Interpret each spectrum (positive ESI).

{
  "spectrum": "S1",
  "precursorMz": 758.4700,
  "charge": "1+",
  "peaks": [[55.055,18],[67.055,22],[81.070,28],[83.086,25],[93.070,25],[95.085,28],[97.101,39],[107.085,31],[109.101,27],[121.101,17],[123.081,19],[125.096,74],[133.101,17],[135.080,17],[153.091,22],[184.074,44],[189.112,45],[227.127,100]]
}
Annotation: By mass alone: 121.101 C9H13+, 109.101 C8H13+, 107.085 C8H11+, 97.101 C7H13+, 95.085 C7H11+, 83.086 C6H11+, 81.070 C6H9+, 67.055 C5H7+, 55.055 C4H7+. Formula candidates: C39H68NO13+ (score 0.10, explains 100%). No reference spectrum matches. Retention 310 s.

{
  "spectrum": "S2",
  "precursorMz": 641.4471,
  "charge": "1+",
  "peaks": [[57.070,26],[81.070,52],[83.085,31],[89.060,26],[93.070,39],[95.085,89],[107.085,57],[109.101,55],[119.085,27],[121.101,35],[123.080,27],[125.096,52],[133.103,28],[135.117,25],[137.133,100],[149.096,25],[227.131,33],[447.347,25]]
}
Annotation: Best ion formula, uncertain: C32H65O12+. Another ion of the same compound would help confirm this. Confidence 0.53. Retention 310 s.
Peak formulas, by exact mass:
57.070: C4H9+
81.070: C6H9+
83.085: C6H11+
89.060: C4H9O2+
93.070: C7H9+
95.085: C7H11+
107.085: C8H11+
109.101: C8H13+
119.085: C9H11+
121.101: C9H13+
135.117: C10H15+
137.133: C10H17+
149.096: C10H13O+

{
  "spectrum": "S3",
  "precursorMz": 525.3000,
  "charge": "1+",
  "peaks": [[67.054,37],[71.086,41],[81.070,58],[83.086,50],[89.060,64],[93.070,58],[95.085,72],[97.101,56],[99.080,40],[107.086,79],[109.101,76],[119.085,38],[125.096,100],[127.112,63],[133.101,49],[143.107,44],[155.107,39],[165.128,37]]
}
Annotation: By mass alone: 133.101 C10H13+, 119.085 C9H11+, 109.101 C8H13+, 107.086 C8H11+, 97.101 C7H13+, 93.070 C7H9+, 89.060 C4H9O2+, 83.086 C6H11+, 81.070 C6H9+, 71.086 C5H11+, 67.054 C5H7+. Formula: undetermined. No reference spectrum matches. Retention 310 s.

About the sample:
Sample origin: Homo sapiens
Acquired on: Q Exactive
Preparation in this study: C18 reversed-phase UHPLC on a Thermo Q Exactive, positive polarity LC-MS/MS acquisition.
Method: C18 RP-UHPLC, positive mode, Q Exactive
Material: feces
Title: ONR HumanStudy
MassIVE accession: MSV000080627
